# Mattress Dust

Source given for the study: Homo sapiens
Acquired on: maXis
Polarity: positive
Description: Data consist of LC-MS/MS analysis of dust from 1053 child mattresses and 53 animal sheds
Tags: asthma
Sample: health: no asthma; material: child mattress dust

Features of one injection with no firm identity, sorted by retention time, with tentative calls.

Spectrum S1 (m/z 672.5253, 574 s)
strong (>30%): 133.086 177.111 672.520 [C34H74NO11+ precursor]
medium (5-30%): 197.225 [C14H29+] 221.138 [C10H21O5+] 285.278 [C18H37O2+] 329.302 [C20H41O3+] 459.277 [C20H43O11+] 655.499 [C34H71O11+ (NH3 lost)] 656.496 [C33H70NO11+ (CH4 lost)]
Which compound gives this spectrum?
Tentatively CCCCCCCCCCCCCCOCCOCCOCCOCCOCCOCCOCCOCCOCCOCCO or a related isomer (C34H70O11, [M+NH4]+). (p = 0.51).
Structure candidates for C34H70O11 [M+NH4]+, most likely first: 0.51 CCCCCCCCCCCCCCOCCOCCOCCOCCOCCOCCOCCOCCOCCOCCO; 0.49 not listed

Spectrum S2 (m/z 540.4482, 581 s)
strong (>30%): 133.086 177.112 327.201 [C14H31O8+] 523.420 [C28H59O8+ (NH3 lost)]
medium (5-30%): 197.225 [C14H29+] 221.137 285.277 [C18H37O2+] 328.201 329.301 524.422
Best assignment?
C28H62NO8+; most likely C28H58O8 as [M+NH4]+. No structure assigned. A better scan would help confirm this. (p = 0.82).
Structure candidates for C28H58O8 [M+NH4]+, most likely first: 0.36 CCCCCCCCCCCCCCOCCOCCOCCOCCOCCOCCOCCO; 0.64 not listed

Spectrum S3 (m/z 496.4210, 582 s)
strong (>30%): 133.086 177.112 283.175 [C12H27O7+] 479.393 [C26H55O7+ (NH3 lost)]
medium (5-30%): 195.121 [C8H19O5+] 197.226 [C14H29+] 239.147 [C10H23O6+] 285.276 329.307 480.396
What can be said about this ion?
C26H58NO7+; most likely C26H54O7 as [M+NH4]+. No structure assigned. Likely class: Organooxygen compounds. A better scan would help confirm this. (p = 0.88).
Structure candidates for C26H54O7 [M+NH4]+, most likely first: 0.35 3,6,9,12,15,18-Hexaoxadotriacontan-1-ol, CCCCCCCCCCCCCCOCCOCCOCCOCCOCCOCCO; 0.06 CCCCCCCCCCCCC(C)OCCOCCOCCOCCOCCOCCO (in silico); 0.59 not listed

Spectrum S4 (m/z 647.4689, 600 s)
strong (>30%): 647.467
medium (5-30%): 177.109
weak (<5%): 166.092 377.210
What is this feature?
Ion formula probably C33H68NaO10+. A better scan would help confirm this.

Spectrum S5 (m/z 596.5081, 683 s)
strong (>30%): 133.086 177.112 327.201 [C14H31O8+] 579.477 [C32H67O8+ (NH3 lost)]
medium (5-30%): 134.089 195.126 253.289 [C18H37+] 283.174 [C12H27O7+] 341.339 580.481
Which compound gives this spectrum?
Tentatively CCCCCCCCCCCCCCCCCCOCCOCCOCCOCCOCCOCCOCCO or a related isomer (C32H66O8, [M+NH4]+). (p = 0.52).
Structure candidates for C32H66O8 [M+NH4]+, most likely first: 0.52 CCCCCCCCCCCCCCCCCCOCCOCCOCCOCCOCCOCCOCCO; 0.48 not listed

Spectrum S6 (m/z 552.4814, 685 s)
strong (>30%): 133.087 177.111 283.174 [C12H27O7+] 535.453 [C30H63O7+ (NH3 lost)]
medium (5-30%): 169.193 178.114 195.122 [C8H19O5+] 239.148 [C10H23O6+] 341.337 536.458
What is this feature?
Tentatively CCCCCCCCCCCCCCCCCCOCCOCCOCCOCCOCCOCCO or a related isomer (C30H62O7, [M+NH4]+). (p = 0.51).
Structure candidates for C30H62O7 [M+NH4]+, most likely first: 0.41 CCCCCCCCCCCCCCCCCCOCCOCCOCCOCCOCCOCCO; 0.59 not listed

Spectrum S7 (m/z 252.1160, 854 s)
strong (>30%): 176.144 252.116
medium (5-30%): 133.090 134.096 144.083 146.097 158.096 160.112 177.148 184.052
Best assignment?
Tentative formulas, best first: C12H18N3OS+, score 0.29.

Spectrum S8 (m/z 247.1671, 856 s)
strong (>30%): 124.088 [C6H10N3+] 148.088 [C8H10N3+ (C4H9N3 lost)]
medium (5-30%): 107.061 [C6H7N2+] 125.091 165.114 [C8H13N4+ (C4H6N2 lost)] 189.114 [C10H13N4+ (C2H6N2 lost)]
weak (<5%): 149.091
Annotation?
Ion formula probably C12H19N6+. (p = 0.74)
